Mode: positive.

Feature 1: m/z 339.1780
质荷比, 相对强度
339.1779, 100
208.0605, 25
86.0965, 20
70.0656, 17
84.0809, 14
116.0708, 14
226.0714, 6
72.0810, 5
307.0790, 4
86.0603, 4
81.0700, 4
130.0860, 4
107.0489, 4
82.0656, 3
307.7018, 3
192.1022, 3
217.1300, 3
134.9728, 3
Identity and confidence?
Small ions: 116.0708 C5H10NO2+, 86.0965 C5H12N+, 86.0603 C4H8NO+, 84.0809 C5H10N+, 82.0656 C5H8N+, 81.0700 C6H9+, 72.0810 C4H10N+, 70.0656 C4H8N+. Commonly read as 86.0965 (leucine or isoleucine immonium), 84.0809 (lysine or pipecolate immonium), 70.0656 (proline immonium), though other structures fit. Elutes at 178 s.

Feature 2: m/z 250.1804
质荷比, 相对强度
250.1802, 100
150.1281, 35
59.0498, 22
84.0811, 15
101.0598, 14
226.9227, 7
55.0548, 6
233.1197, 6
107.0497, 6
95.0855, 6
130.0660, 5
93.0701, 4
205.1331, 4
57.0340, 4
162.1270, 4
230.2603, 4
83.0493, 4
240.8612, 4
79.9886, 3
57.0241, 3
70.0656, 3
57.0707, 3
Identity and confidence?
C15H24NO2+; most likely C15H23NO2 as [M+H]+. No structure assigned. (p = 0.72). Elutes at 181 s.
Peak assignments: 55.0548 = C4H7+ | 57.0340 = C3H5O+ | 57.0707 = C4H9+ | 59.0498 = C3H7O+ | 70.0656 = C4H8N+ | 83.0493 = C5H7O+ | 84.0811 = C5H10N+ | 93.0701 = C7H9+ | 95.0855 = C7H11+ | 101.0598 = C5H9O2+ | 107.0497 = C7H7O+ | 130.0660 = C9H8N+ | 150.1281 = C10H16N+ | 162.1270 = C11H16N+ (loss of C4H8O2) | 250.1802 = precursor

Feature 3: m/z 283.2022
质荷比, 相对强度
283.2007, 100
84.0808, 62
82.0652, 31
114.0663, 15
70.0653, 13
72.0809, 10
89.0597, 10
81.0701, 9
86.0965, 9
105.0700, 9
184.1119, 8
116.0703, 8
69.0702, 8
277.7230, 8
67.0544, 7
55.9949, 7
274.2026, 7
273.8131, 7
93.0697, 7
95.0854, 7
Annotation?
Tentative composition C15H27N2O3+. A better scan would help confirm this. (p = 0.86). Elutes at 181 s.
Peak assignments: 67.0544 = C5H7+ | 69.0702 = C5H9+ | 70.0653 = C4H8N+ | 72.0809 = C4H10N+ | 81.0701 = C6H9+ | 82.0652 = C5H8N+ | 84.0808 = C5H10N+ | 86.0965 = C5H12N+ | 93.0697 = C7H9+ | 95.0854 = C7H11+ | 105.0700 = C8H9+ | 116.0703 = C5H10NO2+ | 184.1119 = C13H14N+ (loss of C2H13NO3) | 283.2007 = precursor

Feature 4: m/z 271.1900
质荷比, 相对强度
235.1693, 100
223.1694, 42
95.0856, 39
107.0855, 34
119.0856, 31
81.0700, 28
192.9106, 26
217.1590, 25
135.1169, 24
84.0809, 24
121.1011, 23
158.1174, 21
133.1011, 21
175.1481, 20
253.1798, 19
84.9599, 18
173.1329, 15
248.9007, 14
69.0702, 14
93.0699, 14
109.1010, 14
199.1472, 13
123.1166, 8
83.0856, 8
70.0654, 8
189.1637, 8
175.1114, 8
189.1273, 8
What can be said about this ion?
Losses from the precursor: H2O to 253.1798, 2 H2O to 235.1693, 3 H2O to 217.1590. Small ions: 135.1169 C10H15+, 123.1166 C9H15+, 121.1011 C9H13+, 109.1010 C8H13+, 107.0855 C8H11+, 95.0856 C7H11+, 93.0699 C7H9+, 84.0809 C5H10N+, 83.0856 C6H11+, 81.0700 C6H9+, 70.0654 C4H8N+, 69.0702 C5H9+. Commonly read as 84.0809 (lysine or pipecolate immonium), though other structures fit. Elutes at 183 s.

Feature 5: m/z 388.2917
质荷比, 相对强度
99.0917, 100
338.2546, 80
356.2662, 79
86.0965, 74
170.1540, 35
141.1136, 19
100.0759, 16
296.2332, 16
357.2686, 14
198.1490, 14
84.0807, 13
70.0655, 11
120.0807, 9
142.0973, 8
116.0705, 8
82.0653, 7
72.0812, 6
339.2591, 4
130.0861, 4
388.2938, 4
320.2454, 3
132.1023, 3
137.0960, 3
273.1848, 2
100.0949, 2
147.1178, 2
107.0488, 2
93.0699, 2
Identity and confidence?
Candidate ion formulas, none certain: C18H38N5O4+ (score 0.13, explains 93%). Losses from the precursor: CH4O to 356.2662. Small ions: 120.0807 C8H10N+, 116.0705 C5H10NO2+, 99.0917 C5H11N2+, 86.0965 C5H12N+, 84.0807 C5H10N+, 82.0653 C5H8N+, 72.0812 C4H10N+, 70.0655 C4H8N+. Commonly read as 86.0965 (leucine or isoleucine immonium), though other structures fit. Elutes at 184 s.

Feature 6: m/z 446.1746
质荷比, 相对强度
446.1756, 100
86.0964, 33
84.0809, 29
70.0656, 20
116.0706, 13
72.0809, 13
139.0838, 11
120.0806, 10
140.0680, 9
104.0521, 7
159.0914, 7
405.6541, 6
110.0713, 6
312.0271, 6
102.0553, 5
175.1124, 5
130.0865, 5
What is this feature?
Small ions: 159.0914 C10H11N2+, 120.0806 C8H10N+, 116.0706 C5H10NO2+, 102.0553 C4H8NO2+, 86.0964 C5H12N+, 84.0809 C5H10N+, 72.0809 C4H10N+, 70.0656 C4H8N+. Commonly read as 159.0914 (tryptophan immonium), 120.0806 (phenylalanine immonium), 86.0964 (leucine or isoleucine immonium), though other structures fit. Elutes at 189 s.

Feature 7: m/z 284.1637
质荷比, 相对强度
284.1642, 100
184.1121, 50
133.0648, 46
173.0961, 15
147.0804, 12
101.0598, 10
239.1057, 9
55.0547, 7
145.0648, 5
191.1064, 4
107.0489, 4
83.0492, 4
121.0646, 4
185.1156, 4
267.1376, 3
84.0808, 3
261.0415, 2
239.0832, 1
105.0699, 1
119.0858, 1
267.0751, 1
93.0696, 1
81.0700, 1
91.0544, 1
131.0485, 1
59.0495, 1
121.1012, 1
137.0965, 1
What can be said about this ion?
Tentative composition C18H22NO2+. (p = 0.76). Elutes at 193 s.
Peak assignments: 55.0547 = C4H7+ | 83.0492 = C5H7O+ | 101.0598 = C5H9O2+ | 107.0489 = C7H7O+ | 121.0646 = C8H9O+ | 133.0648 = C9H9O+ | 145.0648 = C10H9O+ | 147.0804 = C10H11O+ | 173.0961 = C12H13O+ | 184.1121 = C13H14N+ | 191.1064 = C12H15O2+ (loss of C6H7N) | 239.1057 = C16H15O2+ (loss of C2H7N) | 267.1376 = C18H19O2+ (loss of NH3) | 284.1642 = precursor

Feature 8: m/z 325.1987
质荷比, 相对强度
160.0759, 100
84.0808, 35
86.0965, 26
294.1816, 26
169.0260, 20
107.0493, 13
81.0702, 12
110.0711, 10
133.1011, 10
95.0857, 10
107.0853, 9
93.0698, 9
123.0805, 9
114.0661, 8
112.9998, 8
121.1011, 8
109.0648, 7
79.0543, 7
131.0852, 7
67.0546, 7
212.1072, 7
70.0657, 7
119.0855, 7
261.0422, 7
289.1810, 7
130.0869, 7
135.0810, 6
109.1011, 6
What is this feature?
Small ions: 133.1011 C10H13+, 131.0852 C10H11+, 130.0869 C6H12NO2+, 121.1011 C9H13+, 119.0855 C9H11+, 109.1011 C8H13+, 107.0853 C8H11+, 95.0857 C7H11+, 93.0698 C7H9+, 86.0965 C5H12N+, 84.0808 C5H10N+, 81.0702 C6H9+, 79.0543 C6H7+, 70.0657 C4H8N+, 67.0546 C5H7+. Commonly read as 86.0965 (leucine or isoleucine immonium), 84.0808 (lysine or pipecolate immonium), though other structures fit. Elutes at 197 s.

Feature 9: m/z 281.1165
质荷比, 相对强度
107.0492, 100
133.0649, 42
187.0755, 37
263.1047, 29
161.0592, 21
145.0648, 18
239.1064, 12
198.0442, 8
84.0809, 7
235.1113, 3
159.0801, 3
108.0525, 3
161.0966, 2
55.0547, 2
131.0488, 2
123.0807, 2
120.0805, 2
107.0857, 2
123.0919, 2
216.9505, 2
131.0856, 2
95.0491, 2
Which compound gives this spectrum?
The ion is C18H17O3+. (p = 1.00). Elutes at 198 s.
Structure candidates, most likely first: Enterolactone, O=C1OCC(Cc2cccc(O)c2)C1Cc1cccc(O)c1 as [M+H-H2O]+: 0.24 | O=CC(=Cc1ccc(O)cc1)CC=Cc1ccc(O)cc1 as [M+H]+: 0.09 | other: 0.67
Peak assignments: 107.0492 = C7H7O+ | 133.0649 = C9H9O+ | 145.0648 = C10H9O+ | 161.0592 = C10H9O2+ | 187.0755 = C12H11O2+ (loss of C6H6O) | 239.1064 = C16H15O2+ (loss of C2H2O)

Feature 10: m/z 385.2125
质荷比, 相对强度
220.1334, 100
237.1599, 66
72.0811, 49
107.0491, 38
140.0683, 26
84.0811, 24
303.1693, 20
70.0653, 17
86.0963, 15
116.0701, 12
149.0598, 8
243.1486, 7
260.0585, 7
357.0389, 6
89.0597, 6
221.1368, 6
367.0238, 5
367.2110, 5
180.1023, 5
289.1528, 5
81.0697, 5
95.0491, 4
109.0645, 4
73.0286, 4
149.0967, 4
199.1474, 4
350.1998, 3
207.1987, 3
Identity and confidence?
Candidate ion formulas, none certain: C22H29N2O4+ (score 0.25, explains 79%). Small ions: 116.0701 C5H10NO2+, 89.0597 C4H9O2+, 86.0963 C5H12N+, 84.0811 C5H10N+, 72.0811 C4H10N+, 70.0653 C4H8N+. Commonly read as 86.0963 (leucine or isoleucine immonium), 84.0811 (lysine or pipecolate immonium), 70.0653 (proline immonium), though other structures fit. Elutes at 198 s.

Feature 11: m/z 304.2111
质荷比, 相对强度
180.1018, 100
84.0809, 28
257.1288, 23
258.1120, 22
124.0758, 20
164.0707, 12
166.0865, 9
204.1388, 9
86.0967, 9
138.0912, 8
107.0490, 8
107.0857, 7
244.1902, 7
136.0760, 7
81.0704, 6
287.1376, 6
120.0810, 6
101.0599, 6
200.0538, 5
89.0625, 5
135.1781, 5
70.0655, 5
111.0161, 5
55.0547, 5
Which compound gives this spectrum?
Tentative composition C15H30NO5+. The call may need more than this one scan. Much of the strong signal is not assigned to this ion. Elutes at 200 s.

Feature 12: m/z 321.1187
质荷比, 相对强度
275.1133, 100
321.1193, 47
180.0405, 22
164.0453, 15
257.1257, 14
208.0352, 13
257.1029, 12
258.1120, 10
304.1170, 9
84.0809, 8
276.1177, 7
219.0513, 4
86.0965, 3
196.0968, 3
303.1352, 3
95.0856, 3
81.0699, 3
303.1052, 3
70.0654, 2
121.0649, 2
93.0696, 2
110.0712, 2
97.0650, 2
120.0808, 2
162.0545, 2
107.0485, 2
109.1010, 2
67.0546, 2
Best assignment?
C14H17N4O5+; most likely C14H16N4O5 as [M+H]+. No structure assigned. (p = 0.85). Elutes at 200 s.
Peak assignments: 84.0809 = C5H10N+ | 164.0453 = C7H6N3O2+ | 180.0405 = C7H6N3O3+ | 208.0352 = C8H6N3O4+ | 257.1029 = C13H13N4O2+ (loss of CH2O2 + H2O) | 275.1133 = C13H15N4O3+ (loss of CH2O2) | 321.1193 = precursor

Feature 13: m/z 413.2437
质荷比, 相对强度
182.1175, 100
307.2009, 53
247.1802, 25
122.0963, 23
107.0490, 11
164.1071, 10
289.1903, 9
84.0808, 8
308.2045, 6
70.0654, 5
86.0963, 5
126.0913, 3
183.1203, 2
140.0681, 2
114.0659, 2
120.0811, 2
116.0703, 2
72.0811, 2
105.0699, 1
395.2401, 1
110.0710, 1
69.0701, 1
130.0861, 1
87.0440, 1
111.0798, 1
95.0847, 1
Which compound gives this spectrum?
Tentative composition C24H33N2O4+. (p = 0.79). Elutes at 202 s.
Peak assignments: 70.0654 = C4H8N+ | 84.0808 = C5H10N+ | 86.0963 = C5H12N+ | 107.0490 = C7H7O+ | 122.0963 = C8H12N+ | 164.1071 = C10H14NO+ | 182.1175 = C10H16NO2+ | 247.1802 = C15H23N2O+ | 289.1903 = C17H25N2O2+ | 307.2009 = C17H27N2O3+

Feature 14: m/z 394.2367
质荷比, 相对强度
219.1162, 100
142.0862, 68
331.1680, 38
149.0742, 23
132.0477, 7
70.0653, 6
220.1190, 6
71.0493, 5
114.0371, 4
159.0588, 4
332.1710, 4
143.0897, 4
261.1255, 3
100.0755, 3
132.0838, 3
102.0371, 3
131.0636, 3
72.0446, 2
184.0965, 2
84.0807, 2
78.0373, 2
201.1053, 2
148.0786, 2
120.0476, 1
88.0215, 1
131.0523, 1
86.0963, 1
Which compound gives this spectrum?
Candidate ion formulas, none certain: C17H36N3O5S+ (score 0.11, explains 97%). Small ions: 70.0653 C4H8N+. Elutes at 203 s.

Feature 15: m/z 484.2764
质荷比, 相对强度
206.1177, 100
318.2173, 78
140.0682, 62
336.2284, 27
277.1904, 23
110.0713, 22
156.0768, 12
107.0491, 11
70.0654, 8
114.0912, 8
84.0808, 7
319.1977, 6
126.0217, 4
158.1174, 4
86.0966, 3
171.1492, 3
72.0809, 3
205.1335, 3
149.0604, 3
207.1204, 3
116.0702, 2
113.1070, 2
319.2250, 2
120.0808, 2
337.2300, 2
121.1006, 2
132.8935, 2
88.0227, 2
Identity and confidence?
Tentatively CC(=O)NCCCCN(CCCNC(=O)CCc1ccc(O)cc1)C(=O)CCc1ccc(O)cc1 (C27H37N3O5, [M+H]+). (p = 0.63). Elutes at 205 s.
Structure candidates for C27H37N3O5 [M+H]+, most likely first: CC(=O)NCCCCN(CCCNC(=O)CCc1ccc(O)cc1)C(=O)CCc1ccc(O)cc1: 0.63 | other: 0.37
Peak assignments: 70.0654 = C4H8N+ | 84.0808 = C5H10N+ | 107.0491 = C7H7O+ | 110.0713 = C5H8N3+ | 114.0912 = C6H12NO+ | 156.0768 = C6H10N3O2+ | 206.1177 = C12H16NO2+ | 277.1904 = C16H25N2O2+ | 318.2173 = C18H28N3O2+ | 336.2284 = C18H30N3O3+

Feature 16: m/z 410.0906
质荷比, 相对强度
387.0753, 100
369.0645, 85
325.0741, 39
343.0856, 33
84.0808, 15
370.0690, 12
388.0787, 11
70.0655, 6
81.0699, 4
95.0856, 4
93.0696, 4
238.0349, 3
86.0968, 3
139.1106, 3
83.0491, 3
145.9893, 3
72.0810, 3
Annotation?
Small ions: 84.0808 C5H10N+, 70.0655 C4H8N+. Elutes at 207 s.

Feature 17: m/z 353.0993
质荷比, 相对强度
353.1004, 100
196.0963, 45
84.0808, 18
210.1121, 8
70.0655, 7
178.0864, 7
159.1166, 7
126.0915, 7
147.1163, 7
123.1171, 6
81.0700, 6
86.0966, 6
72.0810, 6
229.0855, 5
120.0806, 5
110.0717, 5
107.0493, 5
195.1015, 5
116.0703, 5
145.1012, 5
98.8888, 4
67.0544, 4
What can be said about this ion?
Small ions: 159.1166 C12H15+, 147.1163 C11H15+, 145.1012 C11H13+, 123.1171 C9H15+, 120.0806 C8H10N+, 116.0703 C5H10NO2+, 86.0966 C5H12N+, 84.0808 C5H10N+, 81.0700 C6H9+, 72.0810 C4H10N+, 70.0655 C4H8N+, 67.0544 C5H7+. Commonly read as 84.0808 (lysine or pipecolate immonium), 70.0655 (proline immonium), though other structures fit. Elutes at 207 s.

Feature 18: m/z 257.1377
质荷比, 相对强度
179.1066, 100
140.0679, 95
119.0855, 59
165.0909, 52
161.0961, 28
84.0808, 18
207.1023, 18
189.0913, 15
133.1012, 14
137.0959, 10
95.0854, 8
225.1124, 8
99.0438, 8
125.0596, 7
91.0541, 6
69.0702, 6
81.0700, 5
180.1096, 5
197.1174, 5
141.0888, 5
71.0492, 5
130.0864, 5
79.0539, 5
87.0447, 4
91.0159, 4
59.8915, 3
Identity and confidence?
Small ions: 133.1012 C10H13+, 119.0855 C9H11+, 95.0854 C7H11+, 91.0541 C7H7+, 84.0808 C5H10N+, 81.0700 C6H9+, 69.0702 C5H9+. Commonly read as 84.0808 (lysine or pipecolate immonium), though other structures fit. Elutes at 208 s.

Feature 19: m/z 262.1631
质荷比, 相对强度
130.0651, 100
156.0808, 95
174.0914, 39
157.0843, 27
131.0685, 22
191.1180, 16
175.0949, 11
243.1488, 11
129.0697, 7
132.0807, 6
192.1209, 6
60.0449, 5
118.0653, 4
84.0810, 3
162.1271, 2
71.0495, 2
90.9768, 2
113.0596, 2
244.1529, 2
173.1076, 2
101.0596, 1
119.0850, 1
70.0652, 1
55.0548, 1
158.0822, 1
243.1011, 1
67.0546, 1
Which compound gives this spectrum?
Tentative composition C12H24NO5+. A better scan would help confirm this. Elutes at 210 s.

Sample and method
Sample origin: Mus musculus
Mass spectrometer: Q Exactive
Preparation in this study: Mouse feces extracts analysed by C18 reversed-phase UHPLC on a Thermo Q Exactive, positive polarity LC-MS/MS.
Sample metadata: material: feces; genotype: wild type; medium: normal chow diet
Study: SEED - Fpr1
Repository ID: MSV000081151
